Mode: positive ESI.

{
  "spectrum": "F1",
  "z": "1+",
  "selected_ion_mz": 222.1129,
  "peaks": [[58.066,462,"C3H8N+"],[67.055,77,"C5H7+"],[73.029,152,"C3H5O2+"],[81.070,156,"C6H9+"],[84.081,97,"C5H10N+"],[89.060,77],[90.977,222],[91.054,158,"C7H7+"],[93.070,86,"C7H9+"],[95.086,220,"C7H11+"],[107.086,117,"C8H11+"],[109.101,136,"C8H13+"],[119.049,466,"C8H7O+"],[121.101,65,"C9H13+"],[123.081,114,"C8H11O+ loss of C4H5NO2"],[135.044,110,"C8H7O2+ loss of C4H9NO"],[135.117,81,"C10H15+ loss of C2HNO3"],[163.039,177,"C9H7O3+ loss of C3H9N"],[176.981,93],[178.123,442,"C11H16NO+ loss of CO2"],[199.997,130],[222.113,999,"precursor"]]
}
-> Best ion formula, uncertain: C12H16NO3+. Estimated probability 0.74. tR 3.4 min.

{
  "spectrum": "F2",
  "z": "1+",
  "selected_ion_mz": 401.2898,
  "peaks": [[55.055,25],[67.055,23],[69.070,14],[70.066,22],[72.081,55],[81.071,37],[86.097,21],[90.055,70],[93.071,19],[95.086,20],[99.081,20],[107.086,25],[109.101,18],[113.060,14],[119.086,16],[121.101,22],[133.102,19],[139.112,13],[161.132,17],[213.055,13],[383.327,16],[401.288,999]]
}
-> Small ions: 161.132 C12H17+, 133.102 C10H13+, 121.101 C9H13+, 119.086 C9H11+, 109.101 C8H13+, 107.086 C8H11+, 95.086 C7H11+, 93.071 C7H9+, 90.055 C3H8NO2+, 86.097 C5H12N+, 81.071 C6H9+, 72.081 C4H10N+, 70.066 C4H8N+, 69.070 C5H9+, 67.055 C5H7+, 55.055 C4H7+. tR 3.4 min.

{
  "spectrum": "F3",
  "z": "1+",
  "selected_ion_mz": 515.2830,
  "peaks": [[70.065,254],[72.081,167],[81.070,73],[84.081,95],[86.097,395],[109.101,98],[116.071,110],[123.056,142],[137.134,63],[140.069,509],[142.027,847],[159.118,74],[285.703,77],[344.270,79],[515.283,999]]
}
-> Small ions: 116.071 C5H10NO2+, 109.101 C8H13+, 86.097 C5H12N+, 84.081 C5H10N+, 81.070 C6H9+, 72.081 C4H10N+, 70.065 C4H8N+. tR 3.4 min.

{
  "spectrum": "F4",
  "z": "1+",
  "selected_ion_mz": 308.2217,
  "peaks": [[59.050,54,"C3H7O+"],[67.055,63,"C5H7+"],[69.070,60,"C5H9+"],[79.054,58,"C6H7+"],[81.070,104,"C6H9+"],[85.065,58,"C5H9O+"],[93.070,99,"C7H9+"],[95.049,57,"C6H7O+"],[95.086,107,"C7H11+"],[97.101,74,"C7H13+"],[105.070,53,"C8H9+"],[107.085,85,"C8H11+"],[109.101,71,"C8H13+"],[119.086,76,"C9H11+"],[121.101,90,"C9H13+"],[123.081,81,"C8H11O+"],[125.096,87,"C8H13O+"],[131.086,56,"C10H11+"],[273.185,101,"C18H25O2+ loss of H2O + NH3"],[290.212,206,"C18H28NO2+ loss of H2O"],[291.193,213],[308.222,999,"precursor"]]
}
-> Ion formula C18H30NO3+; adduct and structure open. Estimated probability 0.99. tR 3.4 min.

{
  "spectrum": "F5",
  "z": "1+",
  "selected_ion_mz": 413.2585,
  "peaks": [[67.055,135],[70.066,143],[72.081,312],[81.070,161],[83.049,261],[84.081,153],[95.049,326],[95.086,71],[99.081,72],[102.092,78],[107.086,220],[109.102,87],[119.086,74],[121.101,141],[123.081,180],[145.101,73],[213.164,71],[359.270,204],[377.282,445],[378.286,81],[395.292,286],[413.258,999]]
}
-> Mass differences fit HCl to 377.282. Small ions: 145.101 C11H13+, 121.101 C9H13+, 119.086 C9H11+, 109.102 C8H13+, 107.086 C8H11+, 95.086 C7H11+, 84.081 C5H10N+, 81.070 C6H9+, 72.081 C4H10N+, 70.066 C4H8N+, 67.055 C5H7+. tR 3.4 min.

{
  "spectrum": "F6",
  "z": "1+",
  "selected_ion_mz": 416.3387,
  "peaks": [[55.055,14,"C4H7+"],[60.081,49,"C3H10N+"],[67.055,10,"C5H7+"],[69.071,12,"C5H9+"],[71.086,35,"C5H11+"],[72.081,11,"C4H10N+"],[81.070,20,"C6H9+"],[83.086,18,"C6H11+"],[86.060,36,"C4H8NO+"],[87.044,15,"C4H7O2+"],[95.086,14,"C7H11+"],[97.101,33,"C7H13+"],[99.081,29,"C6H11O+"],[102.092,242,"C5H12NO+"],[104.071,47,"C4H10NO2+"],[104.107,53,"C5H14NO+"],[107.086,15,"C8H11+"],[109.101,13,"C8H13+"],[121.101,10,"C9H13+"],[125.096,34,"C8H13O+"],[189.112,10,"C9H17O4+"],[416.338,999,"precursor"]]
}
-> Best ion formula, uncertain: C23H46NO5+. Estimated probability 0.85. tR 3.4 min.

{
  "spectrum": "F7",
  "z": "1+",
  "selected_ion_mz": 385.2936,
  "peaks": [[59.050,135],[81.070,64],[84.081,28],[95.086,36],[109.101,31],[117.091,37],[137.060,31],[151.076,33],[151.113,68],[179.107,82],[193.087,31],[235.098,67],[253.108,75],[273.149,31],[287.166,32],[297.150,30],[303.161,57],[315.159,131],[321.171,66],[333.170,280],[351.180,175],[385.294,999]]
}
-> Best ion formula, uncertain: C20H42NaO5+. Another ion of the same compound would help confirm this. tR 3.4 min.

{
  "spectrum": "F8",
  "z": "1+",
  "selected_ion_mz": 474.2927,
  "peaks": [[81.070,109,"C6H9+"],[93.070,87,"C7H9+"],[95.086,144,"C7H11+"],[105.070,116,"C8H9+"],[107.086,119,"C8H11+"],[109.101,82,"C8H13+"],[119.086,131,"C9H11+"],[121.101,89,"C9H13+"],[131.086,99,"C10H11+"],[133.101,124,"C10H13+"],[145.102,129,"C11H13+"],[147.117,92,"C11H15+"],[157.101,72,"C12H13+"],[159.117,148,"C12H15+"],[161.133,160,"C12H17+"],[173.133,161,"C13H17+"],[185.132,106,"C14H17+"],[187.148,82,"C14H19+"],[199.148,73,"C15H19+"],[203.143,74,"C14H19O+"],[429.272,209,"C23H38N2NaO4+ loss of CH3NO"],[474.294,999,"precursor"]]
}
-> C24H41N3NaO5+; most likely C24H41N3O5 as [M+Na]+. No structure assigned. Another ion of the same compound would help confirm this. Estimated probability 0.83. tR 3.4 min.

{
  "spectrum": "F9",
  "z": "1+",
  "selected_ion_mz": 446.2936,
  "peaks": [[56.050,138,"C3H6N+"],[67.055,114,"C5H7+"],[69.070,82,"C5H9+"],[81.070,234,"C6H9+"],[86.097,78,"C5H12N+"],[93.070,111,"C7H9+"],[95.086,231,"C7H11+"],[99.081,85,"C6H11O+"],[102.055,246,"C4H8NO2+"],[104.053,482,"C4H10NS+"],[105.070,77,"C8H9+"],[107.086,129,"C8H11+"],[109.101,114,"C8H13+"],[121.102,133,"C9H13+"],[130.086,78,"C6H12NO2+"],[133.032,458,"C5H9O2S+"],[136.062,83],[147.117,117,"C11H15+"],[150.059,999,"C5H12NO2S+"],[159.117,96,"C12H15+"],[173.133,85,"C13H17+"],[279.232,119,"C18H31O2+"]]
}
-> C23H44NO5S+; most likely C23H43NO5S as [M+H]+. No structure assigned. This scan alone may not settle the call. Estimated probability 0.79. tR 3.4 min.

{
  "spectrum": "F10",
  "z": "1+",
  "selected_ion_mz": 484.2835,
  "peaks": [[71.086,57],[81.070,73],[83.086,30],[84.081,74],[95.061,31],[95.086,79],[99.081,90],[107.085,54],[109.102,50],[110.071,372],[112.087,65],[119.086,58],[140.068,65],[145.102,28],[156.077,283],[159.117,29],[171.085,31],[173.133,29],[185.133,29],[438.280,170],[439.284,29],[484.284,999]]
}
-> Formula candidates: C24H42N3O5S+, score 0.33. Mass differences fit CH2O2 to 438.280. Small ions: 173.133 C13H17+, 159.117 C12H15+, 145.102 C11H13+, 119.086 C9H11+, 109.102 C8H13+, 107.085 C8H11+, 95.086 C7H11+, 95.061 C5H7N2+, 84.081 C5H10N+, 83.086 C6H11+, 81.070 C6H9+, 71.086 C5H11+. tR 3.4 min.

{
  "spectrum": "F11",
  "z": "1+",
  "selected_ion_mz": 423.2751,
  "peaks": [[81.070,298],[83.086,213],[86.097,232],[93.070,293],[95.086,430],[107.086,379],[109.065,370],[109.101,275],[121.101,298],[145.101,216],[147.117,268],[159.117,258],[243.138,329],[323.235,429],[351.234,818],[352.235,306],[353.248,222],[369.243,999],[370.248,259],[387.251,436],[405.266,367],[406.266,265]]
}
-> Mass differences fit H2O to 405.266, 3 H2O to 369.243. Small ions: 159.117 C12H15+, 147.117 C11H15+, 145.101 C11H13+, 121.101 C9H13+, 109.101 C8H13+, 107.086 C8H11+, 95.086 C7H11+, 93.070 C7H9+, 86.097 C5H12N+, 83.086 C6H11+, 81.070 C6H9+. tR 3.4 min.

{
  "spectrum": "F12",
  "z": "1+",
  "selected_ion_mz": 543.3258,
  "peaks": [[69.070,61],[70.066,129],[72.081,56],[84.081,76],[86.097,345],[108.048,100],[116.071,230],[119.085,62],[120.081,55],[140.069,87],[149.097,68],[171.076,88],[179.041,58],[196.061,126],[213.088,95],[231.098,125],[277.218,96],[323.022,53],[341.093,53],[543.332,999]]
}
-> Small ions: 171.076 C7H11N2O3+, 149.097 C10H13O+, 120.081 C8H10N+, 119.085 C9H11+, 116.071 C5H10NO2+, 86.097 C5H12N+, 84.081 C5H10N+, 72.081 C4H10N+, 70.066 C4H8N+, 69.070 C5H9+. tR 3.5 min.

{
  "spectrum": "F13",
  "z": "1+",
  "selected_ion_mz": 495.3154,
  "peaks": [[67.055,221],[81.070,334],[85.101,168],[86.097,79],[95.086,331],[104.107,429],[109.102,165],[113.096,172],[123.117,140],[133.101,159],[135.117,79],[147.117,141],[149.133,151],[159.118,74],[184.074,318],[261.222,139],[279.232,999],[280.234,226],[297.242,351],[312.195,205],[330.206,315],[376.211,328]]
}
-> Small ions: 159.118 C12H15+, 149.133 C11H17+, 147.117 C11H15+, 135.117 C10H15+, 133.101 C10H13+, 123.117 C9H15+, 109.102 C8H13+, 104.107 C5H14NO+, 95.086 C7H11+, 86.097 C5H12N+, 85.101 C6H13+, 81.070 C6H9+, 67.055 C5H7+. tR 3.5 min.

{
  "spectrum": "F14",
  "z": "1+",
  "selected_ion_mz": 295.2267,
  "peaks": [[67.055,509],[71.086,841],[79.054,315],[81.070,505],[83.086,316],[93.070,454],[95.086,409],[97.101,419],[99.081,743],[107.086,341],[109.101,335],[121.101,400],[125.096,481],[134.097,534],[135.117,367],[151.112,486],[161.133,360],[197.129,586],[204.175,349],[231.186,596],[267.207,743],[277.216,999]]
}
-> Mass differences fit H2O to 277.216. Small ions: 161.133 C12H17+, 151.112 C10H15O+, 135.117 C10H15+, 121.101 C9H13+, 109.101 C8H13+, 107.086 C8H11+, 97.101 C7H13+, 95.086 C7H11+, 93.070 C7H9+, 83.086 C6H11+, 81.070 C6H9+, 79.054 C6H7+, 71.086 C5H11+, 67.055 C5H7+. tR 3.5 min.

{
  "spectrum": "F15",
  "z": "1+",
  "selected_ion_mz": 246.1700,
  "peaks": [[81.070,55,"C6H9+"],[91.055,26],[105.070,34],[119.086,31],[121.101,32],[123.117,51,"C9H15+"],[124.087,278],[147.117,289,"C11H15+ loss of CH9NO4"],[148.120,41],[157.102,40],[165.128,172,"C11H17O+ loss of CH7NO3"],[175.112,63,"C12H15O+ loss of H9NO3"],[193.123,33],[211.133,55,"C12H19O3+ loss of H2O + NH3"],[229.144,999,"C12H21O4+ loss of NH3"],[230.147,144]]
}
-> Tentatively the lipid FA 12:2;O2 (C12H20O4, [M+NH4]+). Estimated probability 0.58. tR 3.5 min.

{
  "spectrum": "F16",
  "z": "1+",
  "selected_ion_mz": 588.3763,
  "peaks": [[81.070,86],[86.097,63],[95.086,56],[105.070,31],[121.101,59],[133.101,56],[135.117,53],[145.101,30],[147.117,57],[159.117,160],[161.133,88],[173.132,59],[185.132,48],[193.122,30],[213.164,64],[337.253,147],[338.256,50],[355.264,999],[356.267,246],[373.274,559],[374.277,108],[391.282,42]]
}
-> C30H54NO10+; most likely C30H50O10 as [M+NH4]+. No structure assigned. Much of the strong signal is not assigned to this ion. tR 3.5 min.

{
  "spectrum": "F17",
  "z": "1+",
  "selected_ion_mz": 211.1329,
  "peaks": [[67.055,164,"C5H7+"],[69.070,102,"C5H9+"],[79.055,90,"C6H7+"],[81.070,463,"C6H9+"],[91.054,214,"C7H7+"],[93.070,91,"C7H9+"],[95.086,90,"C7H11+"],[97.065,118,"C6H9O+"],[105.034,79,"C7H5O+"],[105.070,296,"C8H9+"],[107.086,112,"C8H11+"],[109.065,99,"C7H9O+"],[119.086,332,"C9H11+ loss of C3H8O3"],[121.101,213,"C9H13+ loss of C3H6O3"],[123.117,307,"C9H15+ loss of C3H4O3"],[133.102,84,"C10H13+ loss of C2H6O3"],[147.117,999,"C11H15+ loss of CH2O2 + H2O"],[148.120,130],[149.060,129,"C9H9O2+ loss of C3H10O"],[157.102,261,"C12H13+ loss of 3 H2O"],[165.128,227,"C11H17O+ loss of CH2O2"],[175.112,229,"C12H15O+ loss of 2 H2O"]]
}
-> Tentatively the lipid FA 12:2;O2 (C12H20O4, [M+H-H2O]+). Estimated probability 0.51. tR 3.5 min.

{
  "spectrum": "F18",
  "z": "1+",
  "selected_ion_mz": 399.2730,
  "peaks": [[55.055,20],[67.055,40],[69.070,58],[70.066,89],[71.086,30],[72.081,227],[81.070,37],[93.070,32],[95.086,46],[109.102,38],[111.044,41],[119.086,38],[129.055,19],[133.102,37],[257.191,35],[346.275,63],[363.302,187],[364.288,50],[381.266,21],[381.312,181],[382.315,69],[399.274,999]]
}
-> Small ions: 133.102 C10H13+, 119.086 C9H11+, 109.102 C8H13+, 95.086 C7H11+, 93.070 C7H9+, 81.070 C6H9+, 72.081 C4H10N+, 71.086 C5H11+, 70.066 C4H8N+, 69.070 C5H9+, 67.055 C5H7+, 55.055 C4H7+. tR 3.5 min.

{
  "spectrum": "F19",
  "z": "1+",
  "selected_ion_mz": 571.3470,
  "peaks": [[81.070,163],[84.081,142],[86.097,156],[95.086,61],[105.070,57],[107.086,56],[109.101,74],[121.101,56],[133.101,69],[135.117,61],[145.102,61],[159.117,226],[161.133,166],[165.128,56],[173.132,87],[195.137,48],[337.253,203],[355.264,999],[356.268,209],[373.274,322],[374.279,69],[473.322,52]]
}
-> Small ions: 173.132 C13H17+, 165.128 C11H17O+, 161.133 C12H17+, 159.117 C12H15+, 145.102 C11H13+, 135.117 C10H15+, 133.101 C10H13+, 121.101 C9H13+, 109.101 C8H13+, 107.086 C8H11+, 105.070 C8H9+, 95.086 C7H11+, 86.097 C5H12N+, 84.081 C5H10N+, 81.070 C6H9+. tR 3.5 min.

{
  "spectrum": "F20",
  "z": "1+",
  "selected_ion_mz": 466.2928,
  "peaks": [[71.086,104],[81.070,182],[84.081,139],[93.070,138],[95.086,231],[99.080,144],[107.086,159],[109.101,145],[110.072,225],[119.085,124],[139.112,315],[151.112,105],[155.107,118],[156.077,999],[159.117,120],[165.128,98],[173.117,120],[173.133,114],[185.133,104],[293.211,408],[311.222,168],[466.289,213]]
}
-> Formula candidates: C24H40N3O6+, score 0.29. Small ions: 173.133 C13H17+, 159.117 C12H15+, 119.085 C9H11+, 109.101 C8H13+, 107.086 C8H11+, 95.086 C7H11+, 93.070 C7H9+, 84.081 C5H10N+, 81.070 C6H9+, 71.086 C5H11+. tR 3.5 min.

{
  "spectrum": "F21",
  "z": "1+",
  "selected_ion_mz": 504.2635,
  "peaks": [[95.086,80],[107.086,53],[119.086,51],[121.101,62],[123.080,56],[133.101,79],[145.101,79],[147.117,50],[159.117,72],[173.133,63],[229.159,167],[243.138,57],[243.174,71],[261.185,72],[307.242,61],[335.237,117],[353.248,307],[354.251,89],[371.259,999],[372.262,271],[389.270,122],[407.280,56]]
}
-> Ion formula C24H42NO8S+; adduct and structure open. tR 3.5 min.

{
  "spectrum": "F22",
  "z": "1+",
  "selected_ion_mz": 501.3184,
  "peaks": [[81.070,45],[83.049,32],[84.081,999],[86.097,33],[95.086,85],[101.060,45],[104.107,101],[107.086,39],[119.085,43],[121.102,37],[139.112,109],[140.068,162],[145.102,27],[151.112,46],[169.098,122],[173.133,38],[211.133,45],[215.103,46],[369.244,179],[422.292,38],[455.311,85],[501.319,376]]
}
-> Formula candidates: C25H45N2O8+, score 0.62. If right, neutral C25H44N2O8, [M+H]+. If C25H45N2O8+: peaks explained: 455.311 C24H43N2O6+, 369.244 C24H33O3+, 215.103 C9H15N2O4+, 211.133 C12H19O3+, 169.098 C8H13N2O2+, 151.112 C10H15O+, 139.112 C9H15O+, 119.085 C9H11+, 104.107 C5H14NO+, 101.060 C5H9O2+, 95.086 C7H11+, 84.081 C5H10N+, 81.070 C6H9+. tR 3.6 min.

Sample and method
Sample origin: Mus musculus
MS platform: Q Exactive
Preparation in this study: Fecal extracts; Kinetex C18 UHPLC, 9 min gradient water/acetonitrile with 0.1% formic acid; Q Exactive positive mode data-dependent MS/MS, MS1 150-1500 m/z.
Sample: material: feces; strain: C57BL/6N; method: C18 UHPLC, Q Exactive, positive mode
Study: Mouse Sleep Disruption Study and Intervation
